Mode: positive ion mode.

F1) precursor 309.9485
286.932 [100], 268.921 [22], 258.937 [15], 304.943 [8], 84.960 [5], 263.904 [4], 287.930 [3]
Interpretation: Likely inorganic or metal-containing ion. Eluted at 12 s.

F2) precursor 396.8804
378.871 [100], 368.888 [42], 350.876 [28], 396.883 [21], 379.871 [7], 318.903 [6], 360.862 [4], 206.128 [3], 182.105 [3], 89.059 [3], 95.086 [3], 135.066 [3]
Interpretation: Likely inorganic or metal-containing ion. Eluted at 12 s.

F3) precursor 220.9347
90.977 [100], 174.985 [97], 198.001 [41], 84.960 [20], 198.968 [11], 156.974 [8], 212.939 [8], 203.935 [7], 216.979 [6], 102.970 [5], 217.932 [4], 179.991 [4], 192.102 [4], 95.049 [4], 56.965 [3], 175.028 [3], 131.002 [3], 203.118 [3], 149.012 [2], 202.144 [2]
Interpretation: Likely inorganic or metal-containing ion. Eluted at 12 s.

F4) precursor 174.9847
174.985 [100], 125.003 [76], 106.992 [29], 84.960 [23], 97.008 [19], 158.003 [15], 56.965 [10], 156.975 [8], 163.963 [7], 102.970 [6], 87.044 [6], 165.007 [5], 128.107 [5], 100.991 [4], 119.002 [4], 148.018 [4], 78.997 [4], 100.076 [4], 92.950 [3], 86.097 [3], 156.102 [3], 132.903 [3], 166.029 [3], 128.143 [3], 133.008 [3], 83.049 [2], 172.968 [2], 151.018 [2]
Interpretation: Neutral losses: H2O to 156.975. Eluted at 13 s.

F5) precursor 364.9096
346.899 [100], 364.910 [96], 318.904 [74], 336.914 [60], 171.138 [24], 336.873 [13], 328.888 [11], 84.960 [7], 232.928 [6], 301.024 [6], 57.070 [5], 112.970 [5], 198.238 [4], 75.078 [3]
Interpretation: Likely inorganic or metal-containing ion. Eluted at 13 s.

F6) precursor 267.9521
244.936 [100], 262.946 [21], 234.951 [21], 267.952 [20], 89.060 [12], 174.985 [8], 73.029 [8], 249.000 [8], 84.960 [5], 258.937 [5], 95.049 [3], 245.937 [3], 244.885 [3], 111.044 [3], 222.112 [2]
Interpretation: Likely inorganic or metal-containing ion. Eluted at 13 s.

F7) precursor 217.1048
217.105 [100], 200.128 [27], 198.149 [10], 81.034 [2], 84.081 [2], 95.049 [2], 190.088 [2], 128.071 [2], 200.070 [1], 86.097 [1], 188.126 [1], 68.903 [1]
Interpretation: Likely inorganic or metal-containing ion. This scan alone may not settle the call. Eluted at 14 s.

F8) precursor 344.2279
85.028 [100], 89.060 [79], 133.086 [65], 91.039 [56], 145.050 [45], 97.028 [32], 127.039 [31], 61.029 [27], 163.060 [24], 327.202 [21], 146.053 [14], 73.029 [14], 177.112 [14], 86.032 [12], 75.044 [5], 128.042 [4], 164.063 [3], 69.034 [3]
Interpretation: C14H30O8, seen as [M+NH4]+; assigned to heptaethylene glycol, OCCOCCOCCOCCOCCOCCOCCO. This scan alone may not settle the call. Eluted at 14 s.
Candidates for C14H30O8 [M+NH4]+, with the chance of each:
  heptaethylene glycol, OCCOCCOCCOCCOCCOCCOCCO: 93%
  not listed: 7%

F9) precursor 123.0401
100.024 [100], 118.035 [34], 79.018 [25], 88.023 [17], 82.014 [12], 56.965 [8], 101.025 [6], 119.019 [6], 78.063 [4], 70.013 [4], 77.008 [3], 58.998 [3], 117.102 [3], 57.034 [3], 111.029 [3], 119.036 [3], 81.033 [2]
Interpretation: Likely magnesium adduct ion: MgC4H7N2O+. This scan alone may not settle the call. Eluted at 15 s.

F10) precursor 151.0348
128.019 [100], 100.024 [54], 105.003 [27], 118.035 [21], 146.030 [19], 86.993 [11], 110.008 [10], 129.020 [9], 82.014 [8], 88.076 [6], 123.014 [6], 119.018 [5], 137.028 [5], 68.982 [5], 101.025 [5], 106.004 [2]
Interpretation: Likely magnesium adduct ion: MgC5H7N2O2+. Eluted at 15 s.

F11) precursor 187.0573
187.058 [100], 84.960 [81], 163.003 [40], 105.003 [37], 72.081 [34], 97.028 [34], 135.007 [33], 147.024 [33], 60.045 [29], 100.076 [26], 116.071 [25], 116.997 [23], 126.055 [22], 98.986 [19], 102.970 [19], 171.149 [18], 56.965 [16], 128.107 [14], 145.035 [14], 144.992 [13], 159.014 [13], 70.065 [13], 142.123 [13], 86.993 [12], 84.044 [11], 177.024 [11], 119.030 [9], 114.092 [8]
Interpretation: Fragments with one fitting formula: 84.044 C4H6NO+. Eluted at 18 s.

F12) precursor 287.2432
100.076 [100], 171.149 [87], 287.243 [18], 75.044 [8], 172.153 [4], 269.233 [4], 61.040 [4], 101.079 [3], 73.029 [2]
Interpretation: Main product ions: 171.149 C9H19N2O+, 100.076 C5H10NO+. [M+H]+ of C14H30N4O2, probably N1,N12-Diacetylspermine, CC(=O)NCCCNCCCCNCCCNC(C)=O. Likely class: Carboximidic acids and derivatives. Eluted at 18 s.
Candidates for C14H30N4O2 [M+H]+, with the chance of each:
  N1,N12-Diacetylspermine, CC(=O)NCCCNCCCCNCCCNC(C)=O: 72%
  not listed: 28%

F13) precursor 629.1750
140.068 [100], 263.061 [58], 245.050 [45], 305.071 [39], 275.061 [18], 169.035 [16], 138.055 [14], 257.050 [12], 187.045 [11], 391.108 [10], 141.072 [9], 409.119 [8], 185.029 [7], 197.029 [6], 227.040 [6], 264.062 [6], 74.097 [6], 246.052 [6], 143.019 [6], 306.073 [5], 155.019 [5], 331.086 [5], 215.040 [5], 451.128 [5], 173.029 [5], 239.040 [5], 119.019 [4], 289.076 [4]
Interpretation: Neutral losses: C12H20O10 to 305.071. Fragments with one fitting formula: 138.055 C7H8NO2+, 74.097 C4H12N+. Eluted at 18 s.

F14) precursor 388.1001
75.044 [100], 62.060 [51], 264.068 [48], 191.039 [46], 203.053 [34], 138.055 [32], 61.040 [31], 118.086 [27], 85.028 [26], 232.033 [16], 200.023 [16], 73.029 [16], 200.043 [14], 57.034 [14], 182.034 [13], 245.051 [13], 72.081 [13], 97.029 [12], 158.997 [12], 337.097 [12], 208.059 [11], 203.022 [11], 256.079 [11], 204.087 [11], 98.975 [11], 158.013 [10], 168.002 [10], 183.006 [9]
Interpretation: Fragments with one fitting formula: 138.055 C7H8NO2+, 75.044 C3H7O2+, 62.060 C2H8NO+. Eluted at 18 s.

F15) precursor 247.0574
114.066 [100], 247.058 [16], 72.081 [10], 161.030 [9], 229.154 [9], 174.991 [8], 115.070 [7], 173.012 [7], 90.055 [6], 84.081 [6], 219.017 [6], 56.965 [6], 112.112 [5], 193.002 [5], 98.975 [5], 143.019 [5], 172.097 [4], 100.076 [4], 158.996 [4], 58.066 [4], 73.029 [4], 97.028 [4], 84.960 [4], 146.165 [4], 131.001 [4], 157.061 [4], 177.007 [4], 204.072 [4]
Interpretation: Fragments with one fitting formula: 114.066 C4H8N3O+, 90.055 C3H8NO2+, 72.081 C4H10N+. Eluted at 19 s.

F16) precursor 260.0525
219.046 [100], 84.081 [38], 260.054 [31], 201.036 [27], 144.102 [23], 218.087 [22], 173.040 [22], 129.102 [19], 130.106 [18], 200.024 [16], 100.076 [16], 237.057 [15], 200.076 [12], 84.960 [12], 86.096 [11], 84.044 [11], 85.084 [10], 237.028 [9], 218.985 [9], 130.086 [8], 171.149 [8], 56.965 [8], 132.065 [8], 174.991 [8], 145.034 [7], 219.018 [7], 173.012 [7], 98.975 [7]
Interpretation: Ion formula probably C8H15KNO6+. This ion alone may not settle the call. Much of the strong signal is not assigned to this ion. Eluted at 19 s.

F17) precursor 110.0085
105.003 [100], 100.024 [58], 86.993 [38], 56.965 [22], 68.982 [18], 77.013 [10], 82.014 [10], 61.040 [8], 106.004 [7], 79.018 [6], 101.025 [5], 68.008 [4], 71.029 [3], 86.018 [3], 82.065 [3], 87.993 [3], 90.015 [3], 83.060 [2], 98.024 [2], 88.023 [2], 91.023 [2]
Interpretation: Likely magnesium adduct ion: MgC3H4NO2+. Eluted at 19 s.

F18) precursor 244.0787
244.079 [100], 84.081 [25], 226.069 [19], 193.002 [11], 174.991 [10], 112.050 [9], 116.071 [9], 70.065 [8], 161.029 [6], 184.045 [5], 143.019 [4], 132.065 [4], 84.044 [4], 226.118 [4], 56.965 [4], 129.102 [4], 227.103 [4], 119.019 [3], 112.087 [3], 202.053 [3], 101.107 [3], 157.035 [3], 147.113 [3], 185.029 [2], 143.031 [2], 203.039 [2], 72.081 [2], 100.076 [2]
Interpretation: Peaks explained: 226.069 C8H13NNaO5+, 84.081 C5H10N+. Ion formula probably C8H15NNaO6+. Eluted at 19 s.

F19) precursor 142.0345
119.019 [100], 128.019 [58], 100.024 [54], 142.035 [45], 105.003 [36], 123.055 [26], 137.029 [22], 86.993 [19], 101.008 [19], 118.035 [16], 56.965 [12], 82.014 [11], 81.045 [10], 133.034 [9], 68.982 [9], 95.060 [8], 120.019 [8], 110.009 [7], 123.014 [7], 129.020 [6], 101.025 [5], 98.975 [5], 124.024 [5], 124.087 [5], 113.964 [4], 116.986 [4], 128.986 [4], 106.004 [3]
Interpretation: Neutral losses: C2H2O to 100.024, C2H4O2 to 82.014. Eluted at 20 s.

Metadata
Sample origin: Homo sapiens
Mass spectrometer: Q Exactive
Study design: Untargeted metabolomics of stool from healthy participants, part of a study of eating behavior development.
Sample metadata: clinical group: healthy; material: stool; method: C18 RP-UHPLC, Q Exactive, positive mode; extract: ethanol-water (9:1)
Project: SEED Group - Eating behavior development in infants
